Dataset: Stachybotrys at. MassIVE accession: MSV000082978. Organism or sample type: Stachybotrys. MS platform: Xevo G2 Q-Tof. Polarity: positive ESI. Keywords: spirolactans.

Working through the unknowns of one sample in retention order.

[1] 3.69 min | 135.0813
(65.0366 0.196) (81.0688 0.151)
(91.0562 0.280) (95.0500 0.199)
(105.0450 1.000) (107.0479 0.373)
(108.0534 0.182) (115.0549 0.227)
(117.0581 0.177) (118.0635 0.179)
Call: C9H11O+; most likely C9H10O as [M+H]+. No structure assigned. Some main peaks are unassigned, so the spectrum may be mixed.

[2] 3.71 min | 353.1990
(95.0844 0.291) [C7H11+] (99.0064 0.423) [C4H3O3+]
(119.0874 0.383) (121.0999 0.266) [C9H13+]
(135.1158 0.243) [C10H15+] (271.1686 1.000) [C18H23O2+]
(289.1820 0.286) (299.1639 0.329) [C19H23O3+]
(317.1743 0.554) [C19H25O4+] (335.1881 0.286)
Call: C19H29O6+; most likely C19H28O6 as [M+H]+. No structure assigned.

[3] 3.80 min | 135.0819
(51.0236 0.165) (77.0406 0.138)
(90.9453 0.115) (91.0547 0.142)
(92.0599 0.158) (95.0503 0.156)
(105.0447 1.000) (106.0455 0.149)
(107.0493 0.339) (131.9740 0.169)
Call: C9H11O+; most likely C9H10O as [M+H]+. No structure assigned. Some main peaks are unassigned, so the spectrum may be mixed.

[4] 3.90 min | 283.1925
(53.0377 0.165) [C4H5+] (81.0336 1.000) [C5H5O+]
(81.0701 0.257) [C6H9+] (93.0696 0.165) [C7H9+]
(105.0686 0.263) [C8H9+] (119.0848 0.194) [C9H11+]
(125.0596 0.150) [C7H9O2+] (131.0841 0.194)
(195.1395 0.546) (196.1435 0.159)
Call: Ion formula probably C16H27O4+.

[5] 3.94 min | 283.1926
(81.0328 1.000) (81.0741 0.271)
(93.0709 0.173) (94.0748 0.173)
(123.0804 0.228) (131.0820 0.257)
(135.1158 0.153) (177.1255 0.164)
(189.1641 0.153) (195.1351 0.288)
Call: Ion formula probably C16H27O4+.

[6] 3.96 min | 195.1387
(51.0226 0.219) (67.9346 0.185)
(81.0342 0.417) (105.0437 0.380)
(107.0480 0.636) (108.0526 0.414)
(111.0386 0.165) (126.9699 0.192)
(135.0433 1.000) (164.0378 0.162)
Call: Ion formula probably C12H19O2+. Some main peaks are unassigned, so the spectrum may be mixed.

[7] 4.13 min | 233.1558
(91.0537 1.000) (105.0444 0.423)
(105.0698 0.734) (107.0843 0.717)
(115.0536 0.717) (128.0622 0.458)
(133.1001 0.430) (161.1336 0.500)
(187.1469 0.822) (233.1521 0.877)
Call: Ion formula C15H21O2+; adduct and structure open.

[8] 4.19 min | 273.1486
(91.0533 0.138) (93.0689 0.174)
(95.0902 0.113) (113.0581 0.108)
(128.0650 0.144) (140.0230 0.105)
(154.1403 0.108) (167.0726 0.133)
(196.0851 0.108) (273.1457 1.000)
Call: Ion formula probably C15H22NaO3+.

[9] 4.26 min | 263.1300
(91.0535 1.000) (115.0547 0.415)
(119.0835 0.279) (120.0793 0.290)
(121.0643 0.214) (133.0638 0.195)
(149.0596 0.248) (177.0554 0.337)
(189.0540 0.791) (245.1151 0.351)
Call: Candidate ion formulas, none certain: C15H19O4+ (58% of fragment height). Assuming C15H19O4+: fragment formulas: 245.1151 C15H17O3+, 189.0540 C11H9O3+, 177.0554 C10H9O3+, 149.0596 C9H9O2+, 133.0638 C9H9O+, 121.0643 C8H9O+, 115.0547 C9H7+, 91.0535 C7H7+.

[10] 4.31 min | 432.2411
(67.0534 0.027) [C5H7+] (79.0545 0.019) [C6H7+]
(91.0539 0.034) [C7H7+] (95.0851 0.019) [C7H11+]
(124.0387 0.351) [C6H6NO2+] (125.0420 0.027)
(192.0654 0.029) [C10H10NO3+] (414.2265 0.029) [C24H32NO5+]
(430.2196 0.027) (432.2369 1.000) [precursor]
Call: Ion formula probably C24H34NO6+.

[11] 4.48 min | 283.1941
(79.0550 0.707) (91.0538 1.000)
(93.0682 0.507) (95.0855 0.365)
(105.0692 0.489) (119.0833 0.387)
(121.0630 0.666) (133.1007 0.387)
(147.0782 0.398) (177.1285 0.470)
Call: Ion formula probably C16H27O4+. This scan alone may not settle the call.

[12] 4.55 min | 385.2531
(121.0751 0.052) [C7H9N2+] (161.0208 0.041)
(177.0646 1.000) [C9H9N2O2+] (178.0512 0.227)
(178.0706 0.151) (324.0943 0.041)
(369.2001 0.044)
Call: C23H33N2O3+; most likely C23H32N2O3 as [M+H]+. No structure assigned.

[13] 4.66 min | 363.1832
(91.0531 0.106) [C7H7+] (119.0850 0.269) [C9H11+]
(133.0632 0.062) (147.0788 0.342)
(157.0732 0.077) (175.0754 0.418) [C11H11O2+]
(176.0789 0.098) (231.1386 1.000) [C15H19O2+]
(232.1407 0.235) (329.1724 0.062)
Call: Ion formula C20H27O6+; adduct and structure open. This scan alone may not settle the call.

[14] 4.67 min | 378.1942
(100.0780 0.110) (103.0536 0.122) [C8H7+]
(133.1006 0.122) [C10H13+] (177.0541 0.137) [C10H9O3+]
(186.0939 0.113) (261.1132 0.446) [C15H17O4+]
(316.1540 0.126) [C18H22NO4+] (360.1817 0.656) [C20H26NO5+]
(361.1871 0.214) (378.1905 1.000) [precursor]
Call: C20H28NO6+; most likely C20H27NO6 as [M+H]+. No structure assigned.

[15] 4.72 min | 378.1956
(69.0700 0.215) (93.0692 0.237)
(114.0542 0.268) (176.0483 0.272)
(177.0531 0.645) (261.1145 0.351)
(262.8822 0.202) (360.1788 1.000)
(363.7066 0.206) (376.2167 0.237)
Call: By mass alone: 114.0542 C5H8NO2+, 93.0692 C7H9+, 69.0700 C5H9+.
